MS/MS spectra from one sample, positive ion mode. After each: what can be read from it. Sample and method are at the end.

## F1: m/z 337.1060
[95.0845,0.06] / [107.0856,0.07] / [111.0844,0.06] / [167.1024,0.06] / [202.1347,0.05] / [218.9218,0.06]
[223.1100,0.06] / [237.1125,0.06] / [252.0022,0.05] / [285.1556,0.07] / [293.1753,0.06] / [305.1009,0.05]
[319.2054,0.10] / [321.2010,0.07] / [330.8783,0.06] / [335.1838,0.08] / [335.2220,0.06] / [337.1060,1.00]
Composition C18H18NaO5+; not identified further. This ion alone may not settle the call. Observed at 4.0 min.

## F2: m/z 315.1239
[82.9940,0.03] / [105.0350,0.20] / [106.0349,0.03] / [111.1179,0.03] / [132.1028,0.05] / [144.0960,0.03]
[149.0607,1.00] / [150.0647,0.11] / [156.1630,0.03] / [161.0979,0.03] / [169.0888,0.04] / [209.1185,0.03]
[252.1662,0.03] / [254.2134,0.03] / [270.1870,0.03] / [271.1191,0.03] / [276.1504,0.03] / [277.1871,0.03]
Tentatively Diethylene glycol dibenzoate, O=C(OCCOCCOC(=O)c1ccccc1)c1ccccc1 or a related isomer (C18H18O5, [M+H]+). This scan alone may not settle the call. Confidence 0.52. Observed at 4.0 min.
Peak assignments: 105.0350: C7H5O+; 149.0607: C9H9O2+ (C9H10O3 lost)
Ranked candidates for C18H18O5 [M+H]+: Diethylene glycol dibenzoate, O=C(OCCOCCOC(=O)c1ccccc1)c1ccccc1: 31%; none of these: 69%

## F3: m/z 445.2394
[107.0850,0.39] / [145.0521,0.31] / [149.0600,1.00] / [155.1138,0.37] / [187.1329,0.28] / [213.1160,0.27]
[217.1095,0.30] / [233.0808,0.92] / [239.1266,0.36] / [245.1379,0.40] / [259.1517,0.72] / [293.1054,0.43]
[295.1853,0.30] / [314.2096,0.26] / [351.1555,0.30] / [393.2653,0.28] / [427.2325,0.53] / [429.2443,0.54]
Mass differences fit H2O to 427.2325. Ranked ion formulas (unconfirmed): C21H37N2O6S+ 0.25. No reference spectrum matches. Observed at 4.5 min.

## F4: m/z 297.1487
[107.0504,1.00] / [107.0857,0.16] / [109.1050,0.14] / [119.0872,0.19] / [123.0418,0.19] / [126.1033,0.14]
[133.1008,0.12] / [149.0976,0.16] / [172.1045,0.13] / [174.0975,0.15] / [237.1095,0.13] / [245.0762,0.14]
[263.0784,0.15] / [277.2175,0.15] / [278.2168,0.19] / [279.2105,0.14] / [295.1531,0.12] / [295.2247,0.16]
Tentative composition C19H21O3+. This scan alone may not settle the call. Some main peaks are unassigned, so the spectrum may be mixed. Observed at 4.4 min.

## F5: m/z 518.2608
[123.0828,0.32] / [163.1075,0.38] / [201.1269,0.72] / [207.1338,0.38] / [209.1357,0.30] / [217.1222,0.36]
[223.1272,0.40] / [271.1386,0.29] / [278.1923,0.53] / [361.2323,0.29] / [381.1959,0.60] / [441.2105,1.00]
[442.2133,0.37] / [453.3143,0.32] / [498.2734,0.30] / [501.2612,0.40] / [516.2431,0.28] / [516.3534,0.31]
Small ions: 163.1075 C6H15N2O3+, 123.0828 C8H11O+. No formula scored well. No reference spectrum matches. Observed at 4.5 min.

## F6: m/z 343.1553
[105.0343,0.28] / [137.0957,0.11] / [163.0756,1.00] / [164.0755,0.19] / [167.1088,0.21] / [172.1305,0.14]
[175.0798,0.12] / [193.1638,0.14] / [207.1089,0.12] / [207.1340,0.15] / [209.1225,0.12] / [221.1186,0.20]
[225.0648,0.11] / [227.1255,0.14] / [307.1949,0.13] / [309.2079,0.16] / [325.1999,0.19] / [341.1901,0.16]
Tentatively Di(propylene glycol) dibenzoate, CC(COCC(C)OC(=O)c1ccccc1)OC(=O)c1ccccc1 or a related isomer (C20H22O5, [M+H]+). Some main peaks are unassigned, so the spectrum may be mixed. Observed at 4.3 min.

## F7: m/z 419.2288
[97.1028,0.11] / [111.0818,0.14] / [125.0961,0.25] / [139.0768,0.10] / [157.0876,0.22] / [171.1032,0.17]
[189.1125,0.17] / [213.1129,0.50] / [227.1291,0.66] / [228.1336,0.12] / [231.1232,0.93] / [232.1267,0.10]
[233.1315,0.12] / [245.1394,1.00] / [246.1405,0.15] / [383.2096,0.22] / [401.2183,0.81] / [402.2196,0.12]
Tentative composition C20H35O9+. Observed at 4.1 min.
Peak assignments: 97.1028: C7H13+; 111.0818: C7H11O+; 125.0961: C8H13O+; 139.0768: C8H11O2+; 157.0876: C8H13O3+; 171.1032: C9H15O3+; 189.1125: C9H17O4+; 213.1129: C11H17O4+; 227.1291: C12H19O4+ (C8H16O5 lost); 231.1232: C11H19O5+ (C9H16O4 lost); 245.1394: C12H21O5+ (C8H14O4 lost); 383.2096: C20H31O7+ (2 H2O lost); 401.2183: C20H33O8+ (H2O lost)

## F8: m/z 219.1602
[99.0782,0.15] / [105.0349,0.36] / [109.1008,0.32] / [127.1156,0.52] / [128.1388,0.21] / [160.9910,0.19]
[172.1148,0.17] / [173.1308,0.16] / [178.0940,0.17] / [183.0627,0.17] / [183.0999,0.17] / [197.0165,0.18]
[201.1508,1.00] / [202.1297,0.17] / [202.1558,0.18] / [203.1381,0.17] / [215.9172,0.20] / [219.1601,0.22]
A weak lead: MG 8:0, C11H22O4, [M+H]+. Some main peaks are unassigned, so the spectrum may be mixed. Observed at 4.2 min.

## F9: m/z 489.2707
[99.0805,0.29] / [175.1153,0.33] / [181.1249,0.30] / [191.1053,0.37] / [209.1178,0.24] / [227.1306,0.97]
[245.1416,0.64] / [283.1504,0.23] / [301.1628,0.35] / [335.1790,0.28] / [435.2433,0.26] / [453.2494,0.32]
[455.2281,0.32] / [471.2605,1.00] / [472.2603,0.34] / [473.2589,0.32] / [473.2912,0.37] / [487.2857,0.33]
Tentative composition C24H41O10+. This scan alone may not settle the call. Observed at 4.4 min.

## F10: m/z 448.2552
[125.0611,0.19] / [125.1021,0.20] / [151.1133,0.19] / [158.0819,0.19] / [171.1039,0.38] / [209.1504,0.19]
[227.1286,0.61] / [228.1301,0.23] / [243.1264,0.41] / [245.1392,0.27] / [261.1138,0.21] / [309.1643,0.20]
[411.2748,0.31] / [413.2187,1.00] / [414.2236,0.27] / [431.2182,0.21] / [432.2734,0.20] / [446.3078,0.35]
Tentative composition C21H38NO9+. This ion alone may not settle the call. Observed at 4.1 min.

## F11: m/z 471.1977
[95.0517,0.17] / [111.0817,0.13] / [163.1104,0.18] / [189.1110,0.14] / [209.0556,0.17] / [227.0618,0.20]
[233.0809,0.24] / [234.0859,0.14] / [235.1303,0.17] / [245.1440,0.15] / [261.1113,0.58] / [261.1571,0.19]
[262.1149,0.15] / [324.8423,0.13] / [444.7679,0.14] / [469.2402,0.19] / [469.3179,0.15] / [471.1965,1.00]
Small ions: 95.0517 C6H7O+. No formula scored well. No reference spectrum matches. Observed at 4.3 min.

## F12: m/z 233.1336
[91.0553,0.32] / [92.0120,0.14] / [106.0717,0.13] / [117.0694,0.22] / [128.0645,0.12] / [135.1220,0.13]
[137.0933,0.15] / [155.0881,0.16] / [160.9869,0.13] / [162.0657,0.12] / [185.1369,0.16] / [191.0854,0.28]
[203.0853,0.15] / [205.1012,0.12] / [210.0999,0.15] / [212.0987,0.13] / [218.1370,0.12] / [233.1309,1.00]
Tentative composition C18H17+. Observed at 4.5 min.

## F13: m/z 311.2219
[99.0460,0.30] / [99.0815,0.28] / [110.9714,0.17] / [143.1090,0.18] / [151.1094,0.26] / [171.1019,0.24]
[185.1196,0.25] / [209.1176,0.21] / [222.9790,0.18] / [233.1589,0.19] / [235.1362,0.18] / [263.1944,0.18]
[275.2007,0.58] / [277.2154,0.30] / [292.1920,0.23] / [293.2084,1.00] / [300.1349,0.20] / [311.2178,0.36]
Composition C18H31O4+; not identified further. This scan alone may not settle the call. Observed at 4.4 min.

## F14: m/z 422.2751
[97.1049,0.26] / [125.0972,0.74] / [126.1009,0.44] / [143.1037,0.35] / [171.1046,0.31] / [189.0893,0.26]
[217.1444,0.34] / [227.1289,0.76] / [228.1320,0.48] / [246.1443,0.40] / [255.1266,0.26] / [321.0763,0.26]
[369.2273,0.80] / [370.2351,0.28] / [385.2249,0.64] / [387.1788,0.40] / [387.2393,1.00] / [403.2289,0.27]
Tentative composition C21H38F2NO5+. This scan alone may not settle the call. Confidence 0.76. Observed at 4.2 min.
Peak assignments: 125.0972: C8H13O+; 171.1046: C9H15O3+; 217.1444: C11H21O4+; 369.2273: C21H31F2O3+ (2 H2O + NH3 lost); 387.2393: C21H33F2O4+ (H2O + NH3 lost)

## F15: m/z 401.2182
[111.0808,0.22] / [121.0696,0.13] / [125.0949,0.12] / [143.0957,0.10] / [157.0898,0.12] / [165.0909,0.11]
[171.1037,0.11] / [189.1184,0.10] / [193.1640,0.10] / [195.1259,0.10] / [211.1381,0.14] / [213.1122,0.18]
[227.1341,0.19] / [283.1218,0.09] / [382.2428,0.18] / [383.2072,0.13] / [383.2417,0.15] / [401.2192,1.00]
Tentative composition C20H33O8+. This ion alone may not settle the call. Observed at 4.1 min.

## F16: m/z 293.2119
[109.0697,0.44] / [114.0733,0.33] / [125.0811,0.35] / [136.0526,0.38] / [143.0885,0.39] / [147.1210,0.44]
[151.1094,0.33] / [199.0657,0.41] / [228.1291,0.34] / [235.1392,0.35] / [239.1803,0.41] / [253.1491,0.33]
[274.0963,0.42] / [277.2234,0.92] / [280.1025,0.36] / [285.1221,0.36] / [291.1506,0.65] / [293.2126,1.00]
Tentative composition C18H29O3+. This scan alone may not settle the call. Some main peaks are unassigned, so the spectrum may be mixed. Observed at 4.4 min.

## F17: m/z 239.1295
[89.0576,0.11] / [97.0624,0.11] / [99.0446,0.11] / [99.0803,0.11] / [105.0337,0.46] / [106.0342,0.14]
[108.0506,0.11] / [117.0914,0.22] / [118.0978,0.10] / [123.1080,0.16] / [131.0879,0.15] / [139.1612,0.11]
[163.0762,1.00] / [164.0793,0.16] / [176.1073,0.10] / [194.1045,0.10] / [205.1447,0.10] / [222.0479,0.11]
Likely formula C13H18O4 ([M+H]+, ion C13H19O4+). Confidence 0.79. Observed at 4.6 min.
Peak assignments: 99.0446: C5H7O2+ (C8H12O2 lost); 99.0803: C6H11O+ (C7H8O3 lost); 105.0337: C7H5O+ (C6H14O3 lost); 117.0914: C6H13O2+ (C7H6O2 lost); 131.0879: C10H11+ (C3H8O4 lost); 163.0762: C10H11O2+ (C3H8O2 lost)
Ranked candidates for C13H18O4 [M+H]+: 1-(2-hydroxypropoxy)propan-2-yl benzoate, CC(O)COCC(C)OC(=O)c1ccccc1: 37%; 1-(1-hydroxypropan-2-yloxy)propan-2-yl benzoate, CC(CO)OCC(C)OC(=O)c1ccccc1: 9%; none of these: 54%

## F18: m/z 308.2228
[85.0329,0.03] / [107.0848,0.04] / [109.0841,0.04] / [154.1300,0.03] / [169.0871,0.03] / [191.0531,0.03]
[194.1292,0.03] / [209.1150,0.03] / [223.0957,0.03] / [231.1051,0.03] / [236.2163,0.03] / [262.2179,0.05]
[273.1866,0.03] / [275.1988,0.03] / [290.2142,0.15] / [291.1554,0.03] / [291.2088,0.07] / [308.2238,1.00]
Composition C18H30NO3+; not identified further. This scan alone may not settle the call. Observed at 4.0 min.

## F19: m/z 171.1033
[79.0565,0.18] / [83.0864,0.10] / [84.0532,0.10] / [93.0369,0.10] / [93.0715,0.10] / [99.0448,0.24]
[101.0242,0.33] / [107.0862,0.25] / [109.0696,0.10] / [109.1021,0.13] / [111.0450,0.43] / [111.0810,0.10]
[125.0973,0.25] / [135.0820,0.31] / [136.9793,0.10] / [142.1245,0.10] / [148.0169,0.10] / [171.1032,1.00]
Likely formula C9H14O3 ([M+H]+, ion C9H15O3+). Confidence 0.72. Observed at 4.1 min.
Peak assignments: 79.0565: C6H7+ (C3H8O3 lost); 83.0864: C6H11+ (C3H4O3 lost); 93.0715: C7H9+ (C2H6O3 lost); 99.0448: C5H7O2+ (C4H8O lost); 101.0242: C4H5O3+ (C5H10 lost); 107.0862: C8H11+ (CH2O2 + H2O lost); 109.1021: C8H13+ (CH2O3 lost); 111.0450: C6H7O2+ (C3H8O lost); 111.0810: C7H11O+ (C2H4O2 lost); 125.0973: C8H13O+ (CH2O2 lost); 135.0820: C9H11O+ (2 H2O lost); 171.1032: precursor
Ranked candidates for C9H14O3 [M+H]+: 4-hydroxy-2-(2-methylpropyl)-2,3-dihydropyran-6-one, CC(C)CC1CC(O)=CC(=O)O1: 6%; none of these: 94%

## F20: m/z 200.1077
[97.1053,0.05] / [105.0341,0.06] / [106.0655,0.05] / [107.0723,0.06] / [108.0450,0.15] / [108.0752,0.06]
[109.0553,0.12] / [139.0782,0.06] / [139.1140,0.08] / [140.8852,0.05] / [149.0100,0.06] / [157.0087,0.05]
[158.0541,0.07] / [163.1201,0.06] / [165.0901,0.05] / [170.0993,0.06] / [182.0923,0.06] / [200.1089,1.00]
Likely formula C13H13NO ([M+H]+, ion C13H14NO+). Observed at 4.5 min.

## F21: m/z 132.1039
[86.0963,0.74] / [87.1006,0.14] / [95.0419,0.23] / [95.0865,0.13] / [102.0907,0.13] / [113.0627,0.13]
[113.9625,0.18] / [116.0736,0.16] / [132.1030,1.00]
Composition C6H14NO2+; not identified further. This scan alone may not settle the call. Observed at 4.3 min.

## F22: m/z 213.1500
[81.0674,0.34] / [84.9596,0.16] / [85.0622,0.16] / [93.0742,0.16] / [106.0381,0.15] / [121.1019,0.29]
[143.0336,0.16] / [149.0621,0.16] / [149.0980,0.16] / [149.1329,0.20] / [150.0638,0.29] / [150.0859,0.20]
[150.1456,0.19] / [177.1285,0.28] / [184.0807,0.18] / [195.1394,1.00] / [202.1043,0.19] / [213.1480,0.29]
Composition C12H21O3+; not identified further. Observed at 4.2 min.

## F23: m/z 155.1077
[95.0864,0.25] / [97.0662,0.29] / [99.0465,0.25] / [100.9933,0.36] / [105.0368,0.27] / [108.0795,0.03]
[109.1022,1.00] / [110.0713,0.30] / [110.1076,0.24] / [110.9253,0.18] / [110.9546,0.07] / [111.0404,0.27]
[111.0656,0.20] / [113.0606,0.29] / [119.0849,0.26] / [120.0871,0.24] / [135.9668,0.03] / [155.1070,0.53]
Likely formula C9H14O2 ([M+H]+, ion C9H15O2+). Confidence 0.87. Observed at 4.2 min.
Peak assignments: 95.0864: C7H11+ (C2H4O2 lost); 97.0662: C6H9O+ (C3H6O lost); 99.0465: C5H7O2+ (C4H8 lost); 109.1022: C8H13+ (CH2O2 lost); 113.0606: C6H9O2+ (C3H6 lost); 119.0849: C9H11+ (2 H2O lost); 155.1070: precursor
Ranked candidates for C9H14O2 [M+H]+: 5-pentyl-3H-furan-2-one, CCCCCC1=CCC(=O)O1: 21%; 4-butyl-3-methyl-2H-furan-5-one, CCCCC1=C(C)COC1=O: 6%; Boschnialactone, CC1CCC2CC(=O)OCC12: 4%; none of these: 69%

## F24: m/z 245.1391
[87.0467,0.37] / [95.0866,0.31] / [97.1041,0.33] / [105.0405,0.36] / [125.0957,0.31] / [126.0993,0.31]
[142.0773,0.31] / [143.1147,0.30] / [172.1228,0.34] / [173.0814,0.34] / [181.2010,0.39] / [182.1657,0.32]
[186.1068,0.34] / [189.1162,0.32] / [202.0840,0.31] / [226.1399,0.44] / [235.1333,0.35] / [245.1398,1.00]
Tentative composition C12H21O5+. May be an in-source fragment. Some main peaks are unassigned, so the spectrum may be mixed. Observed at 4.3 min.

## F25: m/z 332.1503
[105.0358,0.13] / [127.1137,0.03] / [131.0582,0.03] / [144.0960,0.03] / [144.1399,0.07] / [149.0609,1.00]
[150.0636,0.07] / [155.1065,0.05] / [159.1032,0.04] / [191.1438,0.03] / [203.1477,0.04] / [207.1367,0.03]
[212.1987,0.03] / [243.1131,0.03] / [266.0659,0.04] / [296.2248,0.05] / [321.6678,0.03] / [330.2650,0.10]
Tentative composition C18H22NO5+. Confidence 0.60. Observed at 4.2 min.
Peak assignments: 105.0358: C7H5O+; 149.0609: C9H9O2+ (C9H13NO3 lost); 155.1065: C9H15O2+ (C9H7NO3 lost); 159.1032: C8H15O3+ (C10H7NO2 lost)

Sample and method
Sample origin: Homo sapiens
MS platform: maXis
Study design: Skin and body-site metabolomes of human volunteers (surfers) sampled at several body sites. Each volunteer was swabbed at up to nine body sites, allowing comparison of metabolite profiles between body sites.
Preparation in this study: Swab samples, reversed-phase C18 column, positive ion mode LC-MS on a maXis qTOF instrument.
Method: C18 column, positive mode, maXis
Material: skin swab, chest
Data set: Surferbiome Morocco
MassIVE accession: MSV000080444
